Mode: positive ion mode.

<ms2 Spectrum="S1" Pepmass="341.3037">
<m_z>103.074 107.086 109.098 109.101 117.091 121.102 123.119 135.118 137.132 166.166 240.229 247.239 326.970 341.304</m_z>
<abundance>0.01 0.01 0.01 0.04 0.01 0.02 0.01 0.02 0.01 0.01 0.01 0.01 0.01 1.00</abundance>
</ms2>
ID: Best ion formula, uncertain: C21H41O3+. May be an in-source fragment. Retention time: 930 s. Energy setting: 15.

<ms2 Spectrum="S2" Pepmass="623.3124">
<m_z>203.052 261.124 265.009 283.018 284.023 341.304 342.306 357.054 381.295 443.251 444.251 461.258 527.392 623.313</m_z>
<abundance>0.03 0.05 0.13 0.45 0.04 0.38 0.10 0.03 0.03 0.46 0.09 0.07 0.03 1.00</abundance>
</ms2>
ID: Composition C27H53NaO12P+; not identified further. Retention time: 948 s. Energy setting: 15.
Peak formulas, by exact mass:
m/z 623.313 precursor
m/z 341.304 C21H41O3+
m/z 283.018 C6H13NaO9P+
m/z 265.009 C6H11NaO8P+

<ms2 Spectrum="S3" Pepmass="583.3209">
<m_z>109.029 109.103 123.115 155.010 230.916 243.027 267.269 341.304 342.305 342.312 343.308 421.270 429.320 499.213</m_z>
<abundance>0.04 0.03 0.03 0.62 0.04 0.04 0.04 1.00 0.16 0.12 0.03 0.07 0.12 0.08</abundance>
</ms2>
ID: Likely the lipid LPI 18:0 (C27H53O12P, [M+H-H2O]+). Retention time: 951 s. Energy setting: 15.
Peak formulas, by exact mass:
m/z 429.320 C24H45O6+ loss of C3H7O5P
m/z 421.270 C21H42O6P+ loss of C6H10O5
m/z 341.304 C21H41O3+
m/z 243.027 C6H12O8P+
m/z 155.010 C3H8O5P+

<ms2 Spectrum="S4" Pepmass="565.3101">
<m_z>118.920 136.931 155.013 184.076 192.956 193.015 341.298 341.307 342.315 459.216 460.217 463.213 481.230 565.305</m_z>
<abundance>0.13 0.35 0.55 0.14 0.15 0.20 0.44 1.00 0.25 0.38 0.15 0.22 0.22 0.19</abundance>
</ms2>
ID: Best ion formula, uncertain: C27H50O10P+. This ion alone may not settle the call. Retention time: 951 s. Energy setting: 15.

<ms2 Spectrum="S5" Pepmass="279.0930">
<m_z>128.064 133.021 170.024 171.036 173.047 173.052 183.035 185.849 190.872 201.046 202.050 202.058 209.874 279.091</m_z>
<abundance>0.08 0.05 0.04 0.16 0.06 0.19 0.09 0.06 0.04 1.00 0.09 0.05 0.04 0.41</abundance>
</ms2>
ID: Tentatively Triphenylphosphine oxide, O=P(c1ccccc1)(c1ccccc1)c1ccccc1 (C18H15OP, [M+H]+). A better scan would help confirm this. Retention time: 995 s. Energy setting: 15.
Possible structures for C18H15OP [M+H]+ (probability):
Triphenylphosphine oxide, O=P(c1ccccc1)(c1ccccc1)c1ccccc1: 0.69
other: 0.31
Peak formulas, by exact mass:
m/z 279.091 precursor
m/z 201.046 C12H10OP+ loss of C6H6

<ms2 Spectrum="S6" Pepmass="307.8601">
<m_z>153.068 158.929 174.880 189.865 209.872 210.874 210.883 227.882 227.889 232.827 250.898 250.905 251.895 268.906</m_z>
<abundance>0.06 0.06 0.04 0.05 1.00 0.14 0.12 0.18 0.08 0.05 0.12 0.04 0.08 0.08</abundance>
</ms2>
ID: Reads as inorganic or metal-containing ion. Retention time: 1003 s. Energy setting: 15.

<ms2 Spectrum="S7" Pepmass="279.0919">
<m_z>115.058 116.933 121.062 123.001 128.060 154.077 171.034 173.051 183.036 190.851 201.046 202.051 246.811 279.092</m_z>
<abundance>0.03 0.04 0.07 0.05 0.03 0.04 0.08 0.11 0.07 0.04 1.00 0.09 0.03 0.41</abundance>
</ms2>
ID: Tentatively Triphenylphosphine oxide, O=P(c1ccccc1)(c1ccccc1)c1ccccc1 (C18H15OP, [M+H]+). A better scan would help confirm this. Retention time: 1011 s. Energy setting: 15.
Possible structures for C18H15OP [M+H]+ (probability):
Triphenylphosphine oxide, O=P(c1ccccc1)(c1ccccc1)c1ccccc1: 0.70
other: 0.30
Peak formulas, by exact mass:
m/z 279.092 precursor
m/z 201.046 C12H10OP+ loss of C6H6
m/z 123.001 C6H4OP+ loss of C12H12

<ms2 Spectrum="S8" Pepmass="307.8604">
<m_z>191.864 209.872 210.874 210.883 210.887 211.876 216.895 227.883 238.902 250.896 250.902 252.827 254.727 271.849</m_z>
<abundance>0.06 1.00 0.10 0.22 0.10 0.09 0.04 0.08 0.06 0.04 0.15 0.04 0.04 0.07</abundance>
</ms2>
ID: Reads as inorganic or metal-containing ion. A better scan would help confirm this. Retention time: 1020 s. Energy setting: 15.

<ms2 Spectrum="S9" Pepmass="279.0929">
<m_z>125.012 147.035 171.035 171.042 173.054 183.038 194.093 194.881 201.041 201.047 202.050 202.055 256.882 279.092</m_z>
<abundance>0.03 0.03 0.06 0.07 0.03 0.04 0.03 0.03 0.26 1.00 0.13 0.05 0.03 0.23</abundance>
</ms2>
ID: Tentatively Triphenylphosphine oxide, O=P(c1ccccc1)(c1ccccc1)c1ccccc1 (C18H15OP, [M+H]+). A better scan would help confirm this. Retention time: 1028 s. Energy setting: 15.
Possible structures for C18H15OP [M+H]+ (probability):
Triphenylphosphine oxide, O=P(c1ccccc1)(c1ccccc1)c1ccccc1: 0.67
other: 0.33
Peak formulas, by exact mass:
m/z 279.092 precursor
m/z 201.047 C12H10OP+ loss of C6H6

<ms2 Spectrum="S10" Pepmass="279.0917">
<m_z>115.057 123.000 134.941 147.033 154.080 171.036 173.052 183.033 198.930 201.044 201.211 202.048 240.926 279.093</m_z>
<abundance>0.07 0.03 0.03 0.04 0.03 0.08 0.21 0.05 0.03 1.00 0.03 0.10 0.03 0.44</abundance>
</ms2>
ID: Composition C18H16OP+; not identified further. A better scan would help confirm this. Much of the strong signal is not assigned to this ion. Retention time: 1045 s. Energy setting: 15.

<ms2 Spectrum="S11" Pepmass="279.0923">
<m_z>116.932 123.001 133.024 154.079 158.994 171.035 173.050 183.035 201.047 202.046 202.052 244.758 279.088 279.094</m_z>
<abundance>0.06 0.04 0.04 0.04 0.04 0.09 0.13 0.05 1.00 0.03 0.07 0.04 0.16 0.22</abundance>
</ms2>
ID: Tentatively Triphenylphosphine oxide, O=P(c1ccccc1)(c1ccccc1)c1ccccc1 (C18H15OP, [M+H]+). A better scan would help confirm this. Retention time: 1059 s. Energy setting: 15.
Possible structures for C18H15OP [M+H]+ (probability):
Triphenylphosphine oxide, O=P(c1ccccc1)(c1ccccc1)c1ccccc1: 0.70
other: 0.30
Peak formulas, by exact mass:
m/z 279.094 precursor
m/z 201.047 C12H10OP+ loss of C6H6

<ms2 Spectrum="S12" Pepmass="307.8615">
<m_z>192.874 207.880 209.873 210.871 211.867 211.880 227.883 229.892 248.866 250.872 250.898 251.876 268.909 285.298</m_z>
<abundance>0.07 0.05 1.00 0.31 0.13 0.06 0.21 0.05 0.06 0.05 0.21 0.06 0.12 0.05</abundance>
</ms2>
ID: Reads as inorganic or metal-containing ion. Retention time: 1067 s. Energy setting: 15.

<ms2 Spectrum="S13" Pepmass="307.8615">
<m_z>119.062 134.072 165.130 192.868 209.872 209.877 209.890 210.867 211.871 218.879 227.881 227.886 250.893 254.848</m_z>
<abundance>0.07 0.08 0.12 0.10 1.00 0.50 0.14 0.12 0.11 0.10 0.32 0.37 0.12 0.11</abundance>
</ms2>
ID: Reads as inorganic or metal-containing ion. A better scan would help confirm this. Retention time: 1084 s. Energy setting: 15.

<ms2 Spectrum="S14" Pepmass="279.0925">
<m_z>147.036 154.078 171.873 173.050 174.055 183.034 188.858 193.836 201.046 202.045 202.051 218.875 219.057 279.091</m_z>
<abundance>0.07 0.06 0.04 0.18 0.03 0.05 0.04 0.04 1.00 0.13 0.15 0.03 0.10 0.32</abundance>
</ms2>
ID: [M+H]+ of C18H15OP: Triphenylphosphine oxide, O=P(c1ccccc1)(c1ccccc1)c1ccccc1. Likely class: Benzene and substituted derivatives. A better scan would help confirm this. Retention time: 1092 s. Energy setting: 15.
Possible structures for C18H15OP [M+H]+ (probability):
Triphenylphosphine oxide, O=P(c1ccccc1)(c1ccccc1)c1ccccc1: 0.93
other: 0.07
Peak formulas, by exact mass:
m/z 279.091 precursor
m/z 201.046 C12H10OP+ from *P(=O)(c1ccccc1)c1ccccc1

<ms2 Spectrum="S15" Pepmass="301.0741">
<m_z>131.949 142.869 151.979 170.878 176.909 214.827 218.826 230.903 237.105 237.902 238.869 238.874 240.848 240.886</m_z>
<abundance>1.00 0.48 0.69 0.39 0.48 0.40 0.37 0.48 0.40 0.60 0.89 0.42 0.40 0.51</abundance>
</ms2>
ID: Composition C18H15NaOP+; not identified further. This ion alone may not settle the call. Much of the strong signal is not assigned to this ion. The spectrum may be mixed. Retention time: 1109 s. Energy setting: 15.

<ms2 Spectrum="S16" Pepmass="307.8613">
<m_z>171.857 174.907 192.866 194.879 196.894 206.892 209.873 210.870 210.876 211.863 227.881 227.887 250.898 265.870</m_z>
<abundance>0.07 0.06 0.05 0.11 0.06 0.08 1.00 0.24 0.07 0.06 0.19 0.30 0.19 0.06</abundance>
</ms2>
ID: Reads as inorganic or metal-containing ion. A better scan would help confirm this. Retention time: 1120 s. Energy setting: 15.

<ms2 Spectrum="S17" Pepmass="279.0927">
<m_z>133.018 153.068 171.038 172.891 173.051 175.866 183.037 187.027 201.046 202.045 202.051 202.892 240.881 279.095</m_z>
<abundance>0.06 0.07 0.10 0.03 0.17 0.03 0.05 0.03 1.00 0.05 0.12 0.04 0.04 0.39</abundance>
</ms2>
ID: Tentatively Triphenylphosphine oxide, O=P(c1ccccc1)(c1ccccc1)c1ccccc1 (C18H15OP, [M+H]+). Likely class: Benzene and substituted derivatives. A better scan would help confirm this. Retention time: 1129 s. Energy setting: 15.
Possible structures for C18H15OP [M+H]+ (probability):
Triphenylphosphine oxide, O=P(c1ccccc1)(c1ccccc1)c1ccccc1: 0.70
other: 0.30
Peak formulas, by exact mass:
m/z 279.095 precursor
m/z 201.046 C12H10OP+ loss of C6H6

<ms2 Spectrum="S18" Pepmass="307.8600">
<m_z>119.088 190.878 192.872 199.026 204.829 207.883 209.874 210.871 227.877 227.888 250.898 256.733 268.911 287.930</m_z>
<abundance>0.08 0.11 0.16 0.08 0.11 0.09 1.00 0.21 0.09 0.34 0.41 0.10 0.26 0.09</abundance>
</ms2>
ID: Reads as inorganic or metal-containing ion. A better scan would help confirm this. Retention time: 1141 s. Energy setting: 15.

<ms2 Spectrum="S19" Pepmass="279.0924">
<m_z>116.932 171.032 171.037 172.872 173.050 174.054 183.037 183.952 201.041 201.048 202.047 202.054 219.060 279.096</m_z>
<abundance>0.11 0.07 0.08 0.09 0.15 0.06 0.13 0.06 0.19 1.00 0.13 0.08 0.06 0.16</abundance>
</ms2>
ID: Composition C18H16OP+; not identified further. A better scan would help confirm this. Retention time: 1148 s. Energy setting: 15.

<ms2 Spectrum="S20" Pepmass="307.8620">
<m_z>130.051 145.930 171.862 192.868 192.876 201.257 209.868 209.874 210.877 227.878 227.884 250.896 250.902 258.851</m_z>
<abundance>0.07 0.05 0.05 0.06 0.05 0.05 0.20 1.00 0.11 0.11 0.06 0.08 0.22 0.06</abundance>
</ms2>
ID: Reads as inorganic or metal-containing ion. A better scan would help confirm this. Retention time: 1157 s. Energy setting: 15.

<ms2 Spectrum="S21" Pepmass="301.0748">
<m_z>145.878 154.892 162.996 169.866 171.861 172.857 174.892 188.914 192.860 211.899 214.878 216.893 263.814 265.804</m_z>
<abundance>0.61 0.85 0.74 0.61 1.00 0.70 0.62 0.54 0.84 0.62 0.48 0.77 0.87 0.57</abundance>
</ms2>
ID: Best ion formula, uncertain: C18H15NaOP+. This ion alone may not settle the call. Much of the strong signal is not assigned to this ion. The spectrum may be mixed. Retention time: 1160 s. Energy setting: 15.

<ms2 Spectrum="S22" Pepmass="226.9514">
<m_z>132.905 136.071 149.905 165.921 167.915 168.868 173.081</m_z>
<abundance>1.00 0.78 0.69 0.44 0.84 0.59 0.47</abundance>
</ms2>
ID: Reads as inorganic or metal-containing ion. A better scan would help confirm this. Retention time: 1161 s. Energy setting: 15.

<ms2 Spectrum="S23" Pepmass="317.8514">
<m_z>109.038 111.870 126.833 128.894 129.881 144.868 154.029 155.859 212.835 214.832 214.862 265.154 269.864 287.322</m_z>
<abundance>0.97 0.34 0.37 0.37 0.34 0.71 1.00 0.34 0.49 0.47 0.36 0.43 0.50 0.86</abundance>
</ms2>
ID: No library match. No formula scored well. Retention time: 1176 s. Energy setting: 15.

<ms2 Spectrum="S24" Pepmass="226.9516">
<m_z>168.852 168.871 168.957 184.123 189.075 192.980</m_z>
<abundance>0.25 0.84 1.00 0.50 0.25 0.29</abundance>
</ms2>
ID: Reads as inorganic or metal-containing ion. A better scan would help confirm this. Retention time: 1177 s. Energy setting: 15.

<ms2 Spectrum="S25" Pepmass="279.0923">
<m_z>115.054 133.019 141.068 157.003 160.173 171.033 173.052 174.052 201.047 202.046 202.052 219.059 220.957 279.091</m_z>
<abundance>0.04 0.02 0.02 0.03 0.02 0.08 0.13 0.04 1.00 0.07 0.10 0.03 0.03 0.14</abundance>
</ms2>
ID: Tentatively Triphenylphosphine oxide, O=P(c1ccccc1)(c1ccccc1)c1ccccc1 (C18H15OP, [M+H]+). A better scan would help confirm this. Retention time: 1184 s. Energy setting: 15.
Possible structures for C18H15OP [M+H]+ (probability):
Triphenylphosphine oxide, O=P(c1ccccc1)(c1ccccc1)c1ccccc1: 0.54
other: 0.46
Peak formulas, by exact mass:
m/z 279.091 precursor
m/z 201.047 C12H10OP+ loss of C6H6

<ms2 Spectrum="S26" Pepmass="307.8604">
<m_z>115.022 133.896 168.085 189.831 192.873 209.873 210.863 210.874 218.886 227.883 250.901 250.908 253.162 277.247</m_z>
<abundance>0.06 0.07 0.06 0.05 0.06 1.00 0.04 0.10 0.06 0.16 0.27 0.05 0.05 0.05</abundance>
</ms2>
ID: Reads as inorganic or metal-containing ion. A better scan would help confirm this. Retention time: 1188 s. Energy setting: 15.

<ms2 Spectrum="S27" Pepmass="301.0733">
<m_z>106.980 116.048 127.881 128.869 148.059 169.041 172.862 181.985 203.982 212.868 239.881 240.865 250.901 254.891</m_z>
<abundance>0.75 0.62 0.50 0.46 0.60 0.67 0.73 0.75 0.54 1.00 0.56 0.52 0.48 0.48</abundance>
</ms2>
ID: Best ion formula, uncertain: C18H15NaOP+. This ion alone may not settle the call. Much of the strong signal is not assigned to this ion. The spectrum may be mixed. Retention time: 1197 s. Energy setting: 15.

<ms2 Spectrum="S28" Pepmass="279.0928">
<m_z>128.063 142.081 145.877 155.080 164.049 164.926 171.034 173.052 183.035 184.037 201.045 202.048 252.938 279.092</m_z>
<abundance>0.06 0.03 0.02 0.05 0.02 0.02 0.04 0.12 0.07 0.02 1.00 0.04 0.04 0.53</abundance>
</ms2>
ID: Composition C18H16OP+; not identified further. A better scan would help confirm this. Retention time: 1204 s. Energy setting: 15.

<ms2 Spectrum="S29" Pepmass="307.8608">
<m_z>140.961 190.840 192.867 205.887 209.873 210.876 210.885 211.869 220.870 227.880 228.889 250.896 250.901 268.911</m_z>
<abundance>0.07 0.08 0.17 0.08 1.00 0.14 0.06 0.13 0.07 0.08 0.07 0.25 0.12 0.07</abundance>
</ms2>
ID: Reads as inorganic or metal-containing ion. Retention time: 1204 s. Energy setting: 15.

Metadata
MS platform: Waters SYNAPT G2-S
